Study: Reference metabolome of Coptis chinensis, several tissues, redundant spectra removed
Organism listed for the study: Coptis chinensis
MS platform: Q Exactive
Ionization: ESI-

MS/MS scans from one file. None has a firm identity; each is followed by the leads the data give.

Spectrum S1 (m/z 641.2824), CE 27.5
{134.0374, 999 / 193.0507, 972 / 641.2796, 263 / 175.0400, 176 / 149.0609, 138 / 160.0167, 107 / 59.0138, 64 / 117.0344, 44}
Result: Tentative formulas, best first: C31H45O14- (100% of fragment height). Top candidate: [M-H]- of C31H46O14. If C31H45O14-: assigned ions: 193.0507 C10H9O4-, 175.0400 C10H7O3-, 149.0609 C9H9O2-, 117.0344 C8H5O-, 59.0138 C2H3O2-. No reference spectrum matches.

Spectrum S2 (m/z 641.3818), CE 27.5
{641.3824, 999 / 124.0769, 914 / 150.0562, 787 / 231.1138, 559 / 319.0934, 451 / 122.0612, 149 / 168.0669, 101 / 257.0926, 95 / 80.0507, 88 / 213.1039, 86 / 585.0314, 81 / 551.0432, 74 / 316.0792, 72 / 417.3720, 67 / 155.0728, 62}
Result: Fragments with one fitting formula: 168.0669 C8H10NO3-, 124.0769 C7H10NO-, 122.0612 C7H8NO-, 80.0507 C5H6N-. Formula: undetermined. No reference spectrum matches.

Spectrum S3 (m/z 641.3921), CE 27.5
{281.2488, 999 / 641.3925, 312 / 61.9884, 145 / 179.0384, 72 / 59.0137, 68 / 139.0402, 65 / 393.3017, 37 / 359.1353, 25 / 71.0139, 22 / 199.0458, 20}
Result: Fragments with one fitting formula: 139.0402 C7H7O3-, 59.0137 C2H3O2-. Tentative formulas, best first: C35H53N4O7- (85% of fragment height). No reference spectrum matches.

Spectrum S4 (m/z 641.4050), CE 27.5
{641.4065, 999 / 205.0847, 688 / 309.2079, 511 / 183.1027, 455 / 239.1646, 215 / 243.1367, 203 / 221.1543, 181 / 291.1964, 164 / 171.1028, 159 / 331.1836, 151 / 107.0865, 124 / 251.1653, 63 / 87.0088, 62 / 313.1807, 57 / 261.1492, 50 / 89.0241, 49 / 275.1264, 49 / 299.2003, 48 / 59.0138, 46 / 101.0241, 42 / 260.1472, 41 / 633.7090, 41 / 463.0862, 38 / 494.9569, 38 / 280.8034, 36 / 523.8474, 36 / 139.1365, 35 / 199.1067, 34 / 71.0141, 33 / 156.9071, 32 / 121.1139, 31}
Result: Fragments with one fitting formula: 171.1028 C9H15O3-, 107.0865 C8H11-, 101.0241 C4H5O3-, 89.0241 C3H5O3-, 87.0088 C3H3O3-, 59.0138 C2H3O2-. Formula: undetermined. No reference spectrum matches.

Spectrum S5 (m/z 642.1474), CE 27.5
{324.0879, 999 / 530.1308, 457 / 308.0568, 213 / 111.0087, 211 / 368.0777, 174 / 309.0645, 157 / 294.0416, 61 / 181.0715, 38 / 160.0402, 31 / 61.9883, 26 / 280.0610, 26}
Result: Tentative formulas, best first: C30H28NO15- (100% of fragment height). Top candidate: [M-H]- of C30H29NO15. If C30H28NO15-: fragment formulas: 530.1308 C25H24NO12-, 368.0777 C19H14NO7-, 324.0879 C18H14NO5-, 308.0568 C17H10NO5-, 111.0087 C5H3O3-. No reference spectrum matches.

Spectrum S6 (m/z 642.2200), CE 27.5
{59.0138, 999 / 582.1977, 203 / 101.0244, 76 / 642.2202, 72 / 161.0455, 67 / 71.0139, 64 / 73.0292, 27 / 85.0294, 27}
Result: Losses from the precursor: C2H4O2 to 582.1977. Tentative formulas, best first: C32H36NO13- (85% of fragment height). Top candidate: [M-H]- of C32H37NO13. If C32H36NO13-: fragments: 582.1977 C30H32NO11-, 161.0455 C6H9O5-, 101.0244 C4H5O3-, 71.0139 C3H3O2-, 59.0138 C2H3O2-. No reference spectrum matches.

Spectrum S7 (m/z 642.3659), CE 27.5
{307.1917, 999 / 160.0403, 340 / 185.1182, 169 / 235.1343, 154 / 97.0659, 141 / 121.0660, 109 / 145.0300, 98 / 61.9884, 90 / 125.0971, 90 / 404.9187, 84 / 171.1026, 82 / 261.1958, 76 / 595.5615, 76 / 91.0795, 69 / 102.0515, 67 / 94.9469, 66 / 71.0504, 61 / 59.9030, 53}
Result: Fragments with one fitting formula: 171.1026 C9H15O3-, 125.0971 C8H13O-, 121.0660 C8H9O-, 97.0659 C6H9O-, 71.0504 C4H7O-. Tentative formulas, best first: C36H52NO9- (75% of fragment height). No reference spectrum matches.

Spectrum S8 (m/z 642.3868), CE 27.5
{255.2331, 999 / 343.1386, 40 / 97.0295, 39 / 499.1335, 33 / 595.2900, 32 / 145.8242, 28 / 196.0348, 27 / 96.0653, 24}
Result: Tentative formulas, best first: C33H56NO11- (62% of fragment height). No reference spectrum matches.

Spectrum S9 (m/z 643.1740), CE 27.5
{643.1735, 999 = precursor / 87.0087, 809 = C3H3O3- / 85.0294, 420 = C4H5O2- / 113.0243, 330 = C5H5O3- / 97.0295, 283 = C5H5O2- / 175.0248, 240 = C6H7O6- / 217.0352, 220 = C8H9O7- / 115.0035, 129 = C4H3O4- / 625.1597, 119 / 73.0294, 110 = C3H5O2- / 303.0728, 90 = C12H15O9- / 103.0399, 88 = C4H7O3- / 157.0140, 81 = C6H5O5- / 71.0138, 80 = C3H3O2- / 321.0822, 79 = C12H17O10- / 95.0136, 41 = C5H3O2- / 115.0398, 39 = C5H7O3- / 191.0560, 39 = C7H11O6- / 173.0457, 38 = C7H9O5- / 59.0137, 34 = C2H3O2- / 539.1251, 33 = C20H27O17- loss of C4H8O3 / 479.1064, 30 / 83.0137, 28 / 111.0085, 24 / 69.0344, 19 / 51.9827, 18 / 170.9171, 18 / 634.5812, 18 / 66.8955, 17 / 405.7641, 17}
Result: Tentatively CC1OC(O)C(OC2OC(C(=O)O)C(OC3OC(C)C(O)C(O)C3OC3OC(C(=O)O)=CC(O)C3O)C(O)C2O)C(O)C1O or a related isomer (C24H36O20, [M-H]-). Class: Organooxygen compounds.
Candidates for C24H36O20 [M-H]-, with the chance of each: 0.34 CC1OC(O)C(OC2OC(C(=O)O)C(OC3OC(C)C(O)C(O)C3OC3OC(C(=O)O)=CC(O)C3O)C(O)C2O)C(O)C1O; 0.66 none of these

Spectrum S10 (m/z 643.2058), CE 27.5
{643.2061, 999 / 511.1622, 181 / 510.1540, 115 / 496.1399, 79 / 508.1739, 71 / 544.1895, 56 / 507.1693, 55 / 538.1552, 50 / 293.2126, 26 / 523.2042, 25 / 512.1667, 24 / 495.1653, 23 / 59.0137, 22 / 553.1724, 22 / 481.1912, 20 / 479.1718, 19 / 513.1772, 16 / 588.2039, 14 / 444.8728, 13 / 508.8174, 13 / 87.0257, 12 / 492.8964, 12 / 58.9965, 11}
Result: Losses from the precursor: C5H8O4 to 511.1622. Fragments with one fitting formula: 59.0137 C2H3O2-. Formula: undetermined. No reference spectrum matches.

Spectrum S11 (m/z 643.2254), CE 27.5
{643.2254, 999 = precursor / 163.0402, 946 = C9H7O3- / 119.0502, 581 = C8H7O- / 135.0300, 545 = C4H7O5- / 217.0873, 232 = C13H13O3- / 85.0294, 164 = C4H5O2- / 261.0760, 59 = C14H13O5- / 75.0087, 50 = C2H3O3- / 89.0244, 44 = C3H5O3- / 71.0137, 38 = C3H3O2- / 59.0137, 33}
Result: Likely formula C29H40O16 ([M-H]-, ion C29H39O16-).

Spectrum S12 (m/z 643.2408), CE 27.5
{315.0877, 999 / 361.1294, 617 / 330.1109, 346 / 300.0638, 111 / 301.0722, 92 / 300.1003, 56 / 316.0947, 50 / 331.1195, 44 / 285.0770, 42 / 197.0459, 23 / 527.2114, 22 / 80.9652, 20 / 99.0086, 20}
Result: Tentative formulas, best first: C30H43O13S- (98% of fragment height); C34H35N4O9- (95% of fragment height). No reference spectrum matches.

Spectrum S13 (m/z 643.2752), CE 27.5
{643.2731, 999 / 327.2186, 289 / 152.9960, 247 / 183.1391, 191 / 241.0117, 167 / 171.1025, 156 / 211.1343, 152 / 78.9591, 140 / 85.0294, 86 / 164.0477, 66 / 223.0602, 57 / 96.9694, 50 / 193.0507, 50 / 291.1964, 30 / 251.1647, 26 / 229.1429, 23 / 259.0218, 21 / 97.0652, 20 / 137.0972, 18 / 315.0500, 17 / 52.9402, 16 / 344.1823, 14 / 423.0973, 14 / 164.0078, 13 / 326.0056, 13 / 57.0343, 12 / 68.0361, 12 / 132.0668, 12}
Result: Fragments with one fitting formula: 137.0972 C9H13O-, 85.0294 C4H5O2-. Formula: undetermined. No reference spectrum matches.

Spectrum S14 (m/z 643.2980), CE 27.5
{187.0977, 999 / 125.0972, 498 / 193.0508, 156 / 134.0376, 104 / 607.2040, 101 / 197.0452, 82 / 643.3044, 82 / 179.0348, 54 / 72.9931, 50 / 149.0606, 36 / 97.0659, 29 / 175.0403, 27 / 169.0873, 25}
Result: Tentative formulas, best first: C31H47O14- (93% of fragment height). Top candidate: [M-H]- of C31H48O14. If C31H47O14-: main product ions: 197.0452 C9H9O5-, 193.0508 C10H9O4-, 187.0977 C9H15O4-, 179.0348 C9H7O4-, 125.0972 C8H13O-, 72.9931 C2HO3-. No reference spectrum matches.

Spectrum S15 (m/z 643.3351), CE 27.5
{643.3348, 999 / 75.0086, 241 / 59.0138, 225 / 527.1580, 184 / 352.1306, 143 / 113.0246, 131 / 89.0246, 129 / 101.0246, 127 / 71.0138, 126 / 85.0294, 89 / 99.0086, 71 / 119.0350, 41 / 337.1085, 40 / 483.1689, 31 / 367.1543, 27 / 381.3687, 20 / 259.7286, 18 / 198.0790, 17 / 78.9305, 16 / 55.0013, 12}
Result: Fragments with one fitting formula: 119.0350 C4H7O4-, 113.0246 C5H5O3-, 101.0246 C4H5O3-, 99.0086 C4H3O3-, 89.0246 C3H5O3-, 85.0294 C4H5O2-, 75.0086 C2H3O3-, 71.0138 C3H3O2-, 59.0138 C2H3O2-. Possible markers: 113.0246 (hexuronic acid or hexose fragment), 89.0246 (lactate). Formula: undetermined. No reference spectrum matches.

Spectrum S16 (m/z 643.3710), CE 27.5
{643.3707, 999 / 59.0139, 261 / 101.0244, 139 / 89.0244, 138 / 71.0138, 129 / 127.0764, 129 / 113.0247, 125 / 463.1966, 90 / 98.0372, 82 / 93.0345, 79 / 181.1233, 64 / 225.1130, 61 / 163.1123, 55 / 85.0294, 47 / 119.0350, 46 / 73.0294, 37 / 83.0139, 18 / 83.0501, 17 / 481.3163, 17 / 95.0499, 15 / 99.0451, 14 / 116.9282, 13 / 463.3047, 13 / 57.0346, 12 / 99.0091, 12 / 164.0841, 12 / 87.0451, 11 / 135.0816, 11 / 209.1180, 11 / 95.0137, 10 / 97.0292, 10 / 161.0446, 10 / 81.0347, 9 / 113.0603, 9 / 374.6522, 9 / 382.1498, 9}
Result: Tentative formulas, best first: C33H55O12- (94% of fragment height); C34H51N4O8- (100% of fragment height). If C33H55O12-: assigned ions: 481.3163 C27H45O7-, 225.1130 C12H17O4-, 209.1180 C12H17O3-, 181.1233 C11H17O2-, 163.1123 C11H15O-, 135.0816 C9H11O-, 127.0764 C7H11O2-, 119.0350 C4H7O4-, 113.0247 C5H5O3-, 101.0244 C4H5O3-, 99.0451 C5H7O2-, 99.0091 C4H3O3-, 95.0499 C6H7O-, 93.0345 C6H5O-, 89.0244 C3H5O3-, 87.0451 C4H7O2-, 85.0294 C4H5O2-, 83.0501 C5H7O-, 83.0139 C4H3O2-, 73.0294 C3H5O2-, 71.0138 C3H3O2-, 59.0139 C2H3O2-, 57.0346 C3H5O-. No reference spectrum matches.
